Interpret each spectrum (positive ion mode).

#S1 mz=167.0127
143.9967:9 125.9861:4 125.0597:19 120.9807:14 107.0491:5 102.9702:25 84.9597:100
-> Likely inorganic or metal-containing ion. RT = 4.3 min

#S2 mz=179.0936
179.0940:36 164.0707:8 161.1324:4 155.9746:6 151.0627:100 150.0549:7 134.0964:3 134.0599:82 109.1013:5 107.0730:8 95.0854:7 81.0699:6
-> Mass differences fit C2H4 to 151.0627. Low-mass fragments fit 109.1013 C8H13+. RT = 4.3 min

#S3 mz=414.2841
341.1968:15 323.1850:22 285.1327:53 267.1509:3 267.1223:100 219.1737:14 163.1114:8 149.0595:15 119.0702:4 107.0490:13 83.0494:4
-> Composition C22H40NO6+; not identified further. Much of the strong signal is not assigned to this ion. RT = 4.3 min

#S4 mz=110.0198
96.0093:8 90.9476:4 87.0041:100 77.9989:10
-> Reads as magnesium adduct ion (MgC2H4N3O+). This scan alone may not settle the call. RT = 4.3 min

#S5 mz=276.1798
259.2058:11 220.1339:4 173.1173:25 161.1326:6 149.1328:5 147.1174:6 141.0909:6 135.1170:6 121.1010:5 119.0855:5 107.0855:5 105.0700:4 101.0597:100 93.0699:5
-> Best ion formula, uncertain: C13H26NO5+. This scan alone may not settle the call. RT = 4.3 min.
Assigned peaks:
- m/z 173.1173 C9H17O3+
- m/z 161.1326 C12H17+
- m/z 149.1328 C11H17+
- m/z 147.1174 C11H15+
- m/z 141.0909 C8H13O2+
- m/z 135.1170 C10H15+
- m/z 121.1010 C9H13+
- m/z 119.0855 C9H11+
- m/z 107.0855 C8H11+
- m/z 101.0597 C5H9O2+
- m/z 93.0699 C7H9+

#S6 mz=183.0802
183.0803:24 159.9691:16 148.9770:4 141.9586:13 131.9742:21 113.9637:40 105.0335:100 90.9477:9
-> Likely Benzophenone, O=C(c1ccccc1)c1ccccc1 (C13H10O, [M+H]+). Class: Benzene and substituted derivatives. RT = 4.4 min.
Candidates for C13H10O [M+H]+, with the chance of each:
- Benzophenone, O=C(c1ccccc1)c1ccccc1 (80%)
- something else (20%)
Assigned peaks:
- m/z 183.0803 C13H11O+ precursor
- m/z 105.0335 C7H5O+ benzoyl

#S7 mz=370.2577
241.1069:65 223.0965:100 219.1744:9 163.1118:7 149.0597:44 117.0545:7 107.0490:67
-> Composition C20H36NO5+; not identified further. RT = 4.4 min.
Assigned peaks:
- m/z 241.1069 C12H17O5+
- m/z 219.1744 C15H23O+
- m/z 163.1118 C11H15O+
- m/z 149.0597 C9H9O2+
- m/z 117.0545 C5H9O3+
- m/z 107.0490 C7H7O+

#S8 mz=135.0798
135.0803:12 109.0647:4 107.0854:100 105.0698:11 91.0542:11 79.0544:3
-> Ion C9H11O+, likely [M+H]+ of C9H10O; structure open. Class: Benzene and substituted derivatives. RT = 4.5 min.
Candidates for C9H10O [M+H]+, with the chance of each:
- 3,4-Dimethylbenzaldehyde, Cc1ccc(C=O)cc1C (15%)
- 2,4-Dimethylbenzaldehyde, Cc1ccc(C=O)c(C)c1 (7%)
- 3,5-Dimethylbenzaldehyde, Cc1cc(C)cc(C=O)c1 (4%)
- something else (74%)
Assigned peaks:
- m/z 135.0803 C9H11O+ precursor
- m/z 109.0647 C7H9O+
- m/z 107.0854 C8H11+
- m/z 105.0698 C8H9+
- m/z 91.0542 C7H7+

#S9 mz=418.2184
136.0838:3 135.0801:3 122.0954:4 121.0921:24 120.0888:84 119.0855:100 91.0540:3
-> Low-mass fragments fit 119.0855 C9H11+. Formula candidates: C18H32N3O8+ (76% of fragment height). RT = 4.5 min

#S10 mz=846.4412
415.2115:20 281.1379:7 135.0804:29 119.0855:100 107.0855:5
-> [2M+NH4]+ of C24H30O6; a weak lead is Dimethyldibenzylidene sorbitol, Cc1ccc(C2OC3COC(c4ccc(C)c(C)c4)OC3C(C(O)CO)O2)cc1C or something close to it. This ion alone may not settle the call. RT = 4.5 min.
Assigned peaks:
- m/z 415.2115 C24H31O6+
- m/z 281.1379 C15H21O5+
- m/z 135.0804 C9H11O+
- m/z 119.0855 C9H11+
- m/z 107.0855 C8H11+

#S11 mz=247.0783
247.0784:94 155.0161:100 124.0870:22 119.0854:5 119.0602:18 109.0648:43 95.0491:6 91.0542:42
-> [M+H]+ of C14H14O2S; best candidate, uncertain: 1-methyl-4-(4-methylphenyl)sulfonylbenzene, Cc1ccc(S(=O)(=O)c2ccc(C)cc2)cc1. Class: Benzene and substituted derivatives. RT = 4.5 min.
Candidates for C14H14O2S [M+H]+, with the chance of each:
- 1-methyl-4-(4-methylphenyl)sulfonylbenzene, Cc1ccc(S(=O)(=O)c2ccc(C)cc2)cc1 (63%)
- 1-methyl-2-(2-methylphenyl)sulfonylbenzene, Cc1ccccc1S(=O)(=O)c1ccccc1C (4%)
- 1-methyl-3-(3-methylphenyl)sulfonylbenzene, Cc1cccc(S(=O)(=O)c2cccc(C)c2)c1 (3%)
- something else (30%)
Assigned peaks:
- m/z 247.0784 C14H15O2S+ precursor
- m/z 155.0161 C7H7O2S+
- m/z 119.0854 C9H11+
- m/z 109.0648 C7H9O+
- m/z 95.0491 C6H7O+
- m/z 91.0542 C7H7+

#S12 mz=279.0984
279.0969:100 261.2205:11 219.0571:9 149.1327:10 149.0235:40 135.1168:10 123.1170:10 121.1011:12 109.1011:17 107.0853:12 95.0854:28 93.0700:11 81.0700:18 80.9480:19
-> Low-mass fragments fit 135.1168 C10H15+, 123.1170 C9H15+, 121.1011 C9H13+, 109.1011 C8H13+, 107.0853 C8H11+, 95.0854 C7H11+, 93.0700 C7H9+, 81.0700 C6H9+. RT = 4.6 min

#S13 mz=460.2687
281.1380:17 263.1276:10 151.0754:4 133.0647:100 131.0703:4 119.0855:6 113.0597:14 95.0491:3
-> Best ion formula, uncertain: C26H38NO6+. RT = 4.8 min.
Assigned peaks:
- m/z 281.1380 C15H21O5+
- m/z 263.1276 C15H19O4+
- m/z 133.0647 C9H9O+
- m/z 131.0703 C6H11O3+
- m/z 119.0855 C9H11+
- m/z 113.0597 C6H9O2+

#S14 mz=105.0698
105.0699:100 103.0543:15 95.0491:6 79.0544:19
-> Composition C8H9+; not identified further. RT = 4.8 min

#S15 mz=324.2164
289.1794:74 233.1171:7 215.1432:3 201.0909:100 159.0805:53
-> Ion C18H30NO4+, likely [M+NH4]+ of C18H26O4; structure open. RT = 4.8 min.
Assigned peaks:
- m/z 289.1794 C18H25O3+
- m/z 159.0805 C11H11O+

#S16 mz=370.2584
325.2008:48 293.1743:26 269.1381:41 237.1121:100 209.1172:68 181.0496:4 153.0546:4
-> Best ion formula, uncertain: C20H36NO5+. RT = 4.9 min.
Assigned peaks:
- m/z 325.2008 C18H29O5+
- m/z 293.1743 C17H25O4+
- m/z 269.1381 C14H21O5+
- m/z 209.1172 C12H17O3+
- m/z 181.0496 C9H9O4+

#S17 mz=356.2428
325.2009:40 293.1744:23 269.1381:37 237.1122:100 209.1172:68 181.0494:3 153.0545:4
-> Ion C19H34NO5+, likely [M+NH4]+ of C19H30O5; structure open. This scan alone may not settle the call. RT = 4.9 min.
Assigned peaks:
- m/z 325.2009 C18H29O5+
- m/z 293.1744 C17H25O4+
- m/z 269.1381 C14H21O5+
- m/z 209.1172 C12H17O3+

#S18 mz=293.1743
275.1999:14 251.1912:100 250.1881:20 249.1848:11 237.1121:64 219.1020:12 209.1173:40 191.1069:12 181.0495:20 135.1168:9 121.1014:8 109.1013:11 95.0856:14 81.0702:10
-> Ion C17H25O4+, likely [M+H]+ of C17H24O4; structure open. RT = 4.9 min.
Assigned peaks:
- m/z 249.1848 C16H25O2+
- m/z 237.1121 C13H17O4+
- m/z 219.1020 C13H15O3+
- m/z 209.1173 C12H17O3+
- m/z 191.1069 C12H15O2+
- m/z 181.0495 C9H9O4+
- m/z 135.1168 C10H15+
- m/z 121.1014 C9H13+
- m/z 109.1013 C8H13+
- m/z 95.0856 C7H11+
- m/z 81.0702 C6H9+

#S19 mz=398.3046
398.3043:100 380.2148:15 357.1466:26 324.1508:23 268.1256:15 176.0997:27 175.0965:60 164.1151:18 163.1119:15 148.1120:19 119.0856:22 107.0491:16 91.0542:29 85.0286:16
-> Best ion formula, uncertain: C26H40NO2+. RT = 5.0 min

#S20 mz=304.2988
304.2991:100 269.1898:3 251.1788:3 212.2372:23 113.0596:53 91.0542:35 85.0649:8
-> [M]+ of C21H38N: Benzododecinium, CCCCCCCCCCCC[N+](C)(C)Cc1ccccc1, or an isomer much like it. RT = 5.0 min

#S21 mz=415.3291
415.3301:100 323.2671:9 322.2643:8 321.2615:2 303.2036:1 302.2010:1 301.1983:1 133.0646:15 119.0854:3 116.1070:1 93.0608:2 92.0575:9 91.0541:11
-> Low-mass fragments fit 119.0854 C9H11+, 91.0541 C7H7+. Possible markers: 91.0541 (benzyl or tropylium). RT = 5.0 min

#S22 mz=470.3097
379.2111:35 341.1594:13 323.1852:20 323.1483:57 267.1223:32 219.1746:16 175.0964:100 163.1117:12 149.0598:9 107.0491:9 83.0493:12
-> Ion C25H44NO7+, likely [M+NH4]+ of C25H40O7; structure open. RT = 5.0 min.
Candidates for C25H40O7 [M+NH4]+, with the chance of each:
- CCC(=O)OCC(CO)(CO)COC(=O)CCc1cc(C(C)(C)C)c(O)c(C(C)(C)C)c1 (in silico) (20%)
- something else (80%)
Assigned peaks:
- m/z 341.1594 C17H25O7+
- m/z 323.1852 C18H27O5+
- m/z 267.1223 C14H19O5+
- m/z 219.1746 C15H23O+
- m/z 175.0964 C8H15O4+
- m/z 163.1117 C11H15O+
- m/z 149.0598 C9H9O2+
- m/z 107.0491 C7H7O+
- m/z 83.0493 C5H7O+

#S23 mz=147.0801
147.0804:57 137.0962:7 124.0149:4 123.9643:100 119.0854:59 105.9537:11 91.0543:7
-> Composition C10H11O+; not identified further. RT = 5.0 min

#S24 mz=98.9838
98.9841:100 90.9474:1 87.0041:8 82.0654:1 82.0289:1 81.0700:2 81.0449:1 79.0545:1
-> Best ion formula, uncertain: H4O4P+. May be an in-source fragment. RT = 5.0 min

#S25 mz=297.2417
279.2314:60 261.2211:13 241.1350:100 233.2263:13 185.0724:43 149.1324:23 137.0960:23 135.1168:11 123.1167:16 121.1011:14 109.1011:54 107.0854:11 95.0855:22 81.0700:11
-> Ion C18H33O3+, likely [M+H]+ of C18H32O3; structure open. RT = 5.0 min.
Assigned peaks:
- m/z 279.2314 C18H31O2+
- m/z 261.2211 C18H29O+
- m/z 233.2263 C17H29+
- m/z 149.1324 C11H17+
- m/z 137.0960 C9H13O+
- m/z 135.1168 C10H15+
- m/z 123.1167 C9H15+
- m/z 121.1011 C9H13+
- m/z 109.1011 C8H13+
- m/z 107.0854 C8H11+
- m/z 95.0855 C7H11+
- m/z 81.0700 C6H9+

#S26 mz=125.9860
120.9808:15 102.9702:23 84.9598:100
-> Reads as calcium adduct ion (CaC3H4NO2+). RT = 5.1 min

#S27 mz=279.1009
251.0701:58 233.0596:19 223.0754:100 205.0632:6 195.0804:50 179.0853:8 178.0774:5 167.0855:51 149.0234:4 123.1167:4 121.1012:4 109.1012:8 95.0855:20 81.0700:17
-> Ion C18H15O3+, likely [M+H]+ of C18H14O3; structure open. RT = 5.1 min.
Candidates, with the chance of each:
- 2-ethoxy-3-phenylnaphthalene-1,4-dione, CCOC1=C(c2ccccc2)C(=O)c2ccccc2C1=O as [M+H]+ (49%)
- 2-ethoxy-6-phenylnaphthalene-1,4-dione, CCOC1=CC(=O)c2cc(-c3ccccc3)ccc2C1=O as [M+H]+ (7%)
- ethyl 2-[3-(2-hydroxyphenyl)prop-2-enoyl]benzoate, CCOC(=O)c1ccccc1C(=O)C=Cc1ccccc1O as [M+H-H2O]+ (4%)
- CCOC1=C(c2ccccc2)C(=O)C(=O)c2ccccc21 as [M+H]+ (in silico) (3%)
- something else (37%)
Assigned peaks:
- m/z 251.0701 C16H11O3+
- m/z 233.0596 C16H9O2+
- m/z 223.0754 C15H11O2+
- m/z 195.0804 C14H11O+
- m/z 179.0853 C14H11+
- m/z 167.0855 C13H11+
- m/z 81.0700 C6H9+

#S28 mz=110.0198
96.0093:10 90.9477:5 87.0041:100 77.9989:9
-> Reads as magnesium adduct ion (MgC2H4N3O+). RT = 5.1 min

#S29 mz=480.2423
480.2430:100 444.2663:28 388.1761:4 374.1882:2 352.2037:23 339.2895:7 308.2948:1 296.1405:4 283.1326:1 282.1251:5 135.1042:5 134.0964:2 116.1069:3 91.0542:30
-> Mass differences fit HCl to 444.2663. Low-mass fragments fit 134.0964 C9H12N+, 116.1069 C6H14NO+, 91.0542 C7H7+. Possible markers: 91.0542 (benzyl or tropylium). RT = 5.1 min

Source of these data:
Organism: Homo sapiens
Mass spectrometer: Q Exactive
This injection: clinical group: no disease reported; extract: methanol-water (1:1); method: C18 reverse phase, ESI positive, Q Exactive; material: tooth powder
Title: phase2 1000 teeth
